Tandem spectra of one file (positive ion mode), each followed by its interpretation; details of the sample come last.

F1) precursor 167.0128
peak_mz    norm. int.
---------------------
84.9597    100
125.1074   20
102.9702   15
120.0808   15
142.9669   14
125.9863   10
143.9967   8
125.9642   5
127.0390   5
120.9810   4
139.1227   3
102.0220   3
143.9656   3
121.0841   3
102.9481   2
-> Likely inorganic or metal-containing ion. A better scan would help confirm this. Estimated probability 0.78. tR 6.9 min.

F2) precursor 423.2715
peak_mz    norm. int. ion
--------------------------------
423.2716   100        C22H40NaO6+ (precursor)
269.1353   20         C12H22NaO5+
393.2610   4          C21H38NaO5+ loss of CH2O
156.1266   1
54.9837    1
-> Ion formula probably C22H40NaO6+. Estimated probability 0.59. tR 7.0 min.

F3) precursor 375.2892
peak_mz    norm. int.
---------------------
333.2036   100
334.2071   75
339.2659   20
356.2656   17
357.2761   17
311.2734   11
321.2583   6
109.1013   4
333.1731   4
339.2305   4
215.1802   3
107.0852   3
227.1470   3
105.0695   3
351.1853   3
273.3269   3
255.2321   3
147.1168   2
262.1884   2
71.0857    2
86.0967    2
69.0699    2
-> Likely formula C24H38O3 ([M+H]+, ion C24H39O3+). Much of the strong signal is not assigned to this ion. tR 6.8 min.

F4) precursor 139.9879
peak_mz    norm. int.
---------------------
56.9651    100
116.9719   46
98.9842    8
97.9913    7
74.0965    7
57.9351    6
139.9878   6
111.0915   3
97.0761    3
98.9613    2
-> Likely inorganic or metal-containing ion. Estimated probability 0.80. tR 7.1 min.

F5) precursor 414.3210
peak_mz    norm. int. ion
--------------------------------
179.1430   100        C12H19O+
277.2163   34
135.1168   26         C10H15+
351.2525   21         C21H35O4+ loss of C2H9NO
99.0805    19         C6H11O+
121.1011   19         C9H13+
351.1850   17
397.3090   15
71.0856    15         C5H11+
107.0854   14         C8H11+
93.0699    14         C7H9+
349.1689   13
95.0857    12         C7H11+
81.0699    12         C6H9+
60.0447    12
149.1324   11         C11H17+
180.1461   9
161.1320   8          C12H17+
396.4201   8
133.1010   8          C10H13+
350.1723   8
83.0855    4
109.1011   4
67.0543    4
333.1718   3
259.2048   3
331.1566   3
159.1170   3
-> Likely formula C23H40O5 ([M+NH4]+, ion C23H44NO5+). Estimated probability 0.82. tR 6.8 min.

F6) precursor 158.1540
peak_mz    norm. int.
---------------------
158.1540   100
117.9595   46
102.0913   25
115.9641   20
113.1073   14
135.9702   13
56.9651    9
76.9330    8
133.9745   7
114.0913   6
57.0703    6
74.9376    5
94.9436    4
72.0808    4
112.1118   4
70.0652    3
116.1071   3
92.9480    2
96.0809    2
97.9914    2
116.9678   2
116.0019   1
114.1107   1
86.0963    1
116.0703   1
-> Ion formula probably C9H20NO+. This spectrum alone may not be enough to confirm it. tR 6.6 min.

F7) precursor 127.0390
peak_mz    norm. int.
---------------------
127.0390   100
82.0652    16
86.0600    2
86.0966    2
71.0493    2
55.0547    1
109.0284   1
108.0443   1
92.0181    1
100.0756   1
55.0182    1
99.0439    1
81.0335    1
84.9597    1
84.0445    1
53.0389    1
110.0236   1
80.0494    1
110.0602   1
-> Small ions: 109.0284 C6H5O2+, 99.0439 C5H7O2+, 81.0335 C5H5O+, 71.0493 C4H7O+, 55.0547 C4H7+, 55.0182 C3H3O+. tR 7.0 min.

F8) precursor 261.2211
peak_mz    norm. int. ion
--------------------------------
220.1120   100
261.2210   80         C18H29O+ (precursor)
243.2107   68         C18H27+ loss of H2O
93.0700    34         C7H9+
107.0855   32         C8H11+
121.1011   29         C9H13+
135.1169   26         C10H15+
81.0699    26         C6H9+
175.0278   25
95.0856    23         C7H11+
149.1325   23         C11H17+
173.1322   22         C13H17+ loss of C5H12O
79.0544    20         C6H7+
131.0856   19         C10H11+
145.1013   18         C11H13+
163.1482   17         C12H19+ loss of C6H10O
161.1325   17         C12H17+
67.0545    16         C5H7+
147.1168   15         C11H15+
159.1167   14         C12H15+
133.1013   14         C10H13+
193.0382   14
221.1144   12
187.1483   12         C14H19+ loss of C4H10O
119.0854   11         C9H11+
91.0542    10         C7H7+
105.0697   10         C8H9+
177.1636   10         C13H21+ loss of C5H8O
-> Ion formula C18H29O+; adduct and structure open. Estimated probability 1.00. tR 7.0 min.

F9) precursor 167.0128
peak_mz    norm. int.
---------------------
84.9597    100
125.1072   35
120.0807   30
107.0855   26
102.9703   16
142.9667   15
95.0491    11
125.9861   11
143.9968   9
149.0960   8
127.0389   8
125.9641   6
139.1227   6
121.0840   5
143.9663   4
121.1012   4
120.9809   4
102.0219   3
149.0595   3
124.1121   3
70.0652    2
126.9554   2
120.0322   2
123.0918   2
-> Likely inorganic or metal-containing ion. A better scan would help confirm this. Estimated probability 0.78. tR 6.6 min.

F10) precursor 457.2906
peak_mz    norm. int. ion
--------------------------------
255.1701   100        C13H23N2O3+
325.2118   81         C17H29N2O4+
253.1545   11         C13H21N2O3+
293.1858   8          C16H25N2O3+
425.2635   8          C22H37N2O6+ loss of CH4O
242.1386   7          C12H20NO4+
256.1735   4
326.2160   4
265.1919   3
355.2236   3
239.1398   3
223.1433   2
-> Likely formula C23H40N2O7 ([M+H]+, ion C23H41N2O7+). Estimated probability 0.85. tR 7.0 min.

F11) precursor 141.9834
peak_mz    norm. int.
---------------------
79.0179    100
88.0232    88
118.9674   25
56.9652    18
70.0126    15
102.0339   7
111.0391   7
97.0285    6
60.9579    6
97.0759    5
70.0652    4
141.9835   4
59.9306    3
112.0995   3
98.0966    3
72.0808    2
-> Small ions: 79.0179 C5H3O+. tR 6.8 min.

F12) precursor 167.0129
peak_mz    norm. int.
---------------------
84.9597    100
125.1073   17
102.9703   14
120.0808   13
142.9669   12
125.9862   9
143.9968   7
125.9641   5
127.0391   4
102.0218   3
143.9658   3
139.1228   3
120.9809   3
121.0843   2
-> Likely inorganic or metal-containing ion. A better scan would help confirm this. Estimated probability 0.78. tR 7.0 min.

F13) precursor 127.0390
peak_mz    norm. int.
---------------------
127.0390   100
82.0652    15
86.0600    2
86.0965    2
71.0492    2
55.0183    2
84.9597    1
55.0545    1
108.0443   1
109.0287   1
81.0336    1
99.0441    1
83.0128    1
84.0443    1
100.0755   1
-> Small ions: 109.0287 C6H5O2+, 99.0441 C5H7O2+, 83.0128 C4H3O2+, 81.0336 C5H5O+, 71.0492 C4H7O+, 55.0545 C4H7+, 55.0183 C3H3O+. tR 6.9 min.

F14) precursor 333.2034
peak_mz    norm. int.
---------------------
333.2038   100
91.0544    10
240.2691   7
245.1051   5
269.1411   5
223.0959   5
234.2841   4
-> Ion formula probably C18H30NaO4+. A better scan would help confirm this. tR 6.9 min.

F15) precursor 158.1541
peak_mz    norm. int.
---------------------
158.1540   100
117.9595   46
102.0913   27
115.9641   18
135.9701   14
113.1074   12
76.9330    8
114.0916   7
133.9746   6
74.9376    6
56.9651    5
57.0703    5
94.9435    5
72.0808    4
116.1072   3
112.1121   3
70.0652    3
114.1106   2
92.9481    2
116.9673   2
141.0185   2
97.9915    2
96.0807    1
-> Ion formula probably C9H20NO+. This spectrum alone may not be enough to confirm it. tR 6.9 min.

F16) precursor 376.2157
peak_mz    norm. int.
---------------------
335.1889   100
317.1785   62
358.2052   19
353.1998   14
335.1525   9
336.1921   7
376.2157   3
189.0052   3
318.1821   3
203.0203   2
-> Mass differences fit H2O to 358.2052. Ranked ion formulas (unconfirmed): C18H34NO5S+, score 0.31. tR 6.9 min.

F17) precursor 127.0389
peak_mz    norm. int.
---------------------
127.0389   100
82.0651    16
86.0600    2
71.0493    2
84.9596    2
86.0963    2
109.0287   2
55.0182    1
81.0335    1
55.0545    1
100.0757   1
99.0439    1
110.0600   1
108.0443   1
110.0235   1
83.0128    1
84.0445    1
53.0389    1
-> Small ions: 109.0287 C6H5O2+, 99.0439 C5H7O2+, 83.0128 C4H3O2+, 81.0335 C5H5O+, 71.0493 C4H7O+, 55.0545 C4H7+, 55.0182 C3H3O+. tR 6.6 min.

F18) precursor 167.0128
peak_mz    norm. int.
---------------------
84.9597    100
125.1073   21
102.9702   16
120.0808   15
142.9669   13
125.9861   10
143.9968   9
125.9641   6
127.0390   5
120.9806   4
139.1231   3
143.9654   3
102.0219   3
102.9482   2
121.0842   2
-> Likely inorganic or metal-containing ion. A better scan would help confirm this. Estimated probability 0.78. tR 7.1 min.

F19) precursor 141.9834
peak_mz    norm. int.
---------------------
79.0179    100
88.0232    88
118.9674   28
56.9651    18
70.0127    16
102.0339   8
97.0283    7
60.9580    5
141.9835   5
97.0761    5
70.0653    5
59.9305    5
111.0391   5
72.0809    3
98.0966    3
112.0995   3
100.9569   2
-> Small ions: 79.0179 C5H3O+. tR 7.0 min.

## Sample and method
Source given for the study: Mammalia
MS platform: Q Exactive
Study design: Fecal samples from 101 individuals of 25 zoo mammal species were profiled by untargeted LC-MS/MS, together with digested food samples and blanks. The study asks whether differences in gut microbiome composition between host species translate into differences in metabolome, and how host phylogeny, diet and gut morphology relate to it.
Extract: 50% methanol
Material: in vitro digested food
Method: LC-MS/MS, Q Exactive, DDA
Dataset: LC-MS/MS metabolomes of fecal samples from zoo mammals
